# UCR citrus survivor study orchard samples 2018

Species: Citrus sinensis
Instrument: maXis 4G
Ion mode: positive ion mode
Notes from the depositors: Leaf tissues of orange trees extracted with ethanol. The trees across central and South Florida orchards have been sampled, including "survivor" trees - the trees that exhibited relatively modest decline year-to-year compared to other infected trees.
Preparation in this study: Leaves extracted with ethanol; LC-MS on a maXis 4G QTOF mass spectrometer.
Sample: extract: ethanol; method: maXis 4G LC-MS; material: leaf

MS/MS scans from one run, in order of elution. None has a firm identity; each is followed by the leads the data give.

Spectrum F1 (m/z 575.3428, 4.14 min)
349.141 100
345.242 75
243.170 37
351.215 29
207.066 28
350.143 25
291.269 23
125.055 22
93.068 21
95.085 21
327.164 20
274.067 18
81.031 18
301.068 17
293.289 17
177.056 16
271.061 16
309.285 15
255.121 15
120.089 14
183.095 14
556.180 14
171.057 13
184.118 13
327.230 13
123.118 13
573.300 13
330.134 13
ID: Tentative composition C29H51O11+. This scan alone may not settle the call. Much of the strong signal is not assigned to this ion.

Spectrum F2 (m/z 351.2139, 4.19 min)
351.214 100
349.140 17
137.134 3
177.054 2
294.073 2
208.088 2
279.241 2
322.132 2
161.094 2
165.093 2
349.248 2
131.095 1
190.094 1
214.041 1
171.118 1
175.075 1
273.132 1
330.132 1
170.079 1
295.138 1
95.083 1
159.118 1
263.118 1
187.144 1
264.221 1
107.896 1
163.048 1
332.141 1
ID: Formula: undetermined. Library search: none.

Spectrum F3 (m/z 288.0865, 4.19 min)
273.064 100 C14H11NO5+•
288.086 92 precursor
274.066 14
229.088 10
245.068 9
216.064 6
275.075 5
184.041 5
202.053 4
269.117 4
230.091 3
174.053 3
244.067 3
ID: Ion C15H14NO5+, likely [M+H]+ of C15H13NO5; structure open. This scan alone may not settle the call. (p = 0.73)

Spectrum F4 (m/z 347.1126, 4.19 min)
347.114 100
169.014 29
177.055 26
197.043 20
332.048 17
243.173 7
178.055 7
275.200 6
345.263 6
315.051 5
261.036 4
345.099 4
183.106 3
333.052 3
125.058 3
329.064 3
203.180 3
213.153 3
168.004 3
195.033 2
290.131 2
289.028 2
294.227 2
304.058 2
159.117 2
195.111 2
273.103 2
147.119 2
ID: Tentative composition C18H19O7+.

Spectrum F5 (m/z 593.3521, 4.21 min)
123.116 100 C9H15+
291.269 98 C20H35O+
289.055 84 C11H13O9+
127.039 84 C6H7O3+
309.282 65
109.101 64 C8H13+
273.257 56 C20H33+
249.063 51
95.085 50 C7H11+
149.133 46 C11H17+
151.148 42 C11H19+
81.071 39 C6H9+
145.050 37 C6H9O4+
293.286 36
231.056 34
327.287 34
121.104 33
125.133 32 C9H17+
109.026 30
311.290 30
135.115 28
521.308 28
207.066 27 C11H11O4+
111.115 26
349.140 26
175.150 26
274.258 26
105.018 25 C3H5O4+
ID: Ion C29H53O12+, likely [M+H]+ of C29H52O12; structure open. (p = 0.77)

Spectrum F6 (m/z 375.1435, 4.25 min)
375.143 100 precursor
211.060 58 C10H11O5+ loss of C10H12O2
191.068 26
196.036 25 C9H8O5+•
150.030 15 C8H6O3+•
178.023 12
345.063 11
151.035 6
212.069 5
360.086 5
153.014 4
337.273 4
193.058 4
211.019 4
214.055 4
373.210 4
164.082 3
121.109 3
158.997 3
237.077 3
165.091 3 C10H13O2+
320.073 3
181.010 3
109.102 3 C8H13+
324.214 3
85.082 3
303.097 3
316.096 3
ID: Ion C20H23O7+, likely [M+H]+ of C20H22O7; structure open. (p = 0.83).
Possible structures for C20H22O7 [M+H]+ (probability): 5,6,7,3',4'-Pentamethoxyflavanone, COc1ccc(C2CC(=O)c3c(cc(OC)c(OC)c3OC)O2)cc1OC: 0.06; COc1ccc(C=CC(=O)c2c(O)cc(OC)c(OC)c2OC)cc1OC: 0.05; 3',4',5,7,8-Pentamethoxyflavanone, COc1ccc(C2CC(=O)c3c(OC)cc(OC)c(OC)c3O2)cc1OC: 0.04; COc1ccc(C=CC(=O)c2c(O)cc(OC)c(OC)c2OC)c(OC)c1: 0.04; something else: 0.81

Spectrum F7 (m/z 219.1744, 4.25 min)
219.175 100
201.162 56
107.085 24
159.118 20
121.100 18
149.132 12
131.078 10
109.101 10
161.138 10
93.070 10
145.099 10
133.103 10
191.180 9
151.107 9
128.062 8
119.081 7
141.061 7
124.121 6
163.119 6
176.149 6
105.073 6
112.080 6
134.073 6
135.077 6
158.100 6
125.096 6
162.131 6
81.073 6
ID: The ion is C15H23O+.

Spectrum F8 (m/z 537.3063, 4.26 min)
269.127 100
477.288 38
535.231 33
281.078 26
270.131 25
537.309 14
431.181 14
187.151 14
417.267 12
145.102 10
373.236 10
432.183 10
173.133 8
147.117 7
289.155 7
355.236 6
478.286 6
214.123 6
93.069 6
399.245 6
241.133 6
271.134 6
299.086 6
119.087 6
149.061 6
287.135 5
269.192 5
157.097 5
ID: The ion is C29H45O9+. This scan alone may not settle the call. Much of the strong signal is not assigned to this ion.

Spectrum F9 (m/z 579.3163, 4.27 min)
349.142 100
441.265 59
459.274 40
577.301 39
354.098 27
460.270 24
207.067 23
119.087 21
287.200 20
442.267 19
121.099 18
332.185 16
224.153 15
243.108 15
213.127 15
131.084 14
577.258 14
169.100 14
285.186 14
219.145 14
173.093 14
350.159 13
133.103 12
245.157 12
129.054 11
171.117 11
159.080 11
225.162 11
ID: Tentative composition C31H47O10+. This scan alone may not settle the call.

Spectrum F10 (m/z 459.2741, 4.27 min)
229.086 100 C14H13O3+
230.092 14
457.110 11
145.100 8 C11H13+
459.273 8 precursor
121.100 6 C9H13+
217.121 6 C14H17O2+
231.093 5
175.147 5
187.038 5 C11H7O3+
452.172 5
147.120 4
457.209 4
191.109 4
213.054 4
133.104 4
338.671 4
199.040 3
416.156 3
423.257 3
ID: Tentative composition C27H39O6+. (p = 0.60)

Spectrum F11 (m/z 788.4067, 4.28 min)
788.405 100 precursor
760.415 6 C37H55N9NaO7+ loss of CO
165.088 5
767.430 3
167.068 3
761.411 3
127.038 3 C4H5N3O2+•
661.340 3
489.328 2
557.222 2 C26H30N8NaO5+
318.099 2
785.471 2
177.053 2
147.045 2
785.414 2
461.251 2
604.295 2 C28H39N9NaO5+ loss of C10H16O3
784.354 2
533.288 2
153.070 2 C12H9+
301.066 2
785.280 2
677.788 2
448.238 2
205.128 2
469.237 2
786.294 2
109.061 2 C2H9N2O3+
ID: Ion C38H55N9NaO8+, likely [M+Na]+ of C38H55N9O8; structure open. Likely class: Carboxylic acids and derivatives. Another ion of the same compound would help confirm this. (p = 0.86)

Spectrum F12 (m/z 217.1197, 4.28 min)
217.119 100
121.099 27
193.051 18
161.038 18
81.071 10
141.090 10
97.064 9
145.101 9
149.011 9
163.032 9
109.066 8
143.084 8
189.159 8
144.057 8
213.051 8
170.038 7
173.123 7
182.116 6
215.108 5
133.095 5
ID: The ion is C12H18NaO2+. Another ion of the same compound would help confirm this.

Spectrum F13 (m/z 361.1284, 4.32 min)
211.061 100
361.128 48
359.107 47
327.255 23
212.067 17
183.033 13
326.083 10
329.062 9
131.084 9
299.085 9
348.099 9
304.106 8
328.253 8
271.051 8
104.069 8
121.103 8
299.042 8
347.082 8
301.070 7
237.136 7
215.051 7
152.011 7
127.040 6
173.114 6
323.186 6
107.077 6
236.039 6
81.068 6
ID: Tentative composition C19H21O7+.

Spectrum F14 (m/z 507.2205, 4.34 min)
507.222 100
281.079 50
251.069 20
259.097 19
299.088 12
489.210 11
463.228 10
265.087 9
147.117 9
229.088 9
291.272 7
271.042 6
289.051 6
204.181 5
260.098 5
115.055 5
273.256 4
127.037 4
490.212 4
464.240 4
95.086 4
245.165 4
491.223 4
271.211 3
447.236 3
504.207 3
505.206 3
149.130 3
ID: Tentative composition C24H36NaO10+.

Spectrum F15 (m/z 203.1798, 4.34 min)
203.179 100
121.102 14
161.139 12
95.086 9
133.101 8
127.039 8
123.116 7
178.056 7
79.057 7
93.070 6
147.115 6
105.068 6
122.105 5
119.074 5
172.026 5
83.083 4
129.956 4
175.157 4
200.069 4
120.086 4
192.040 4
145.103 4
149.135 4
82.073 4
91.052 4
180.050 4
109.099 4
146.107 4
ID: The ion is C15H23+.

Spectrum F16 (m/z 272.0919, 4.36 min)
257.069 100 C14H11NO4+•
272.093 89 precursor
214.052 14
228.067 13
258.072 11
242.045 9 C13H8NO4+ loss of C2H6
213.078 5
195.066 5 C10H11O4+ loss of C5H3N
183.073 4
243.058 4
182.059 4
229.066 4
229.084 4
133.035 4
256.090 3
201.166 3
ID: Ion C15H14NO4+, likely [M+H]+ of C15H13NO4; structure open. This scan alone may not settle the call. (p = 0.76)

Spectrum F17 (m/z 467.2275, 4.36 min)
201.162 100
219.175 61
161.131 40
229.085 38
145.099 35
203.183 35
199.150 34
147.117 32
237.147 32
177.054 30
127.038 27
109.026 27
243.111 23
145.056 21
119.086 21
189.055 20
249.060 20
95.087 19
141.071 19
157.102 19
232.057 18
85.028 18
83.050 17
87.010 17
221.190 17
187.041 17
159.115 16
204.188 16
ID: The ion is C24H35O9+. This scan alone may not settle the call.

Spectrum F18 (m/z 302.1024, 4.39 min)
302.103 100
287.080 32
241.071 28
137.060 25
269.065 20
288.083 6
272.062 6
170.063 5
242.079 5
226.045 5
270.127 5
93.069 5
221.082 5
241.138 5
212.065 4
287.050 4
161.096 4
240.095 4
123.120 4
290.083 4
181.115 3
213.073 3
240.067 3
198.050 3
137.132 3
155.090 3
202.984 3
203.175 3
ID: The ion is C16H16NO5+.

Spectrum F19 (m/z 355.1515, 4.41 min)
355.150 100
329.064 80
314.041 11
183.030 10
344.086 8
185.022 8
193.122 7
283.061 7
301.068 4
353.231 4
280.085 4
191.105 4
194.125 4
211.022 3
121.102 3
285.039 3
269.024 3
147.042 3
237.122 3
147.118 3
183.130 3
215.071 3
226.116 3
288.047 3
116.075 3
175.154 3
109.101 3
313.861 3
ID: Tentative composition C19H24NaO5+. This scan alone may not settle the call.
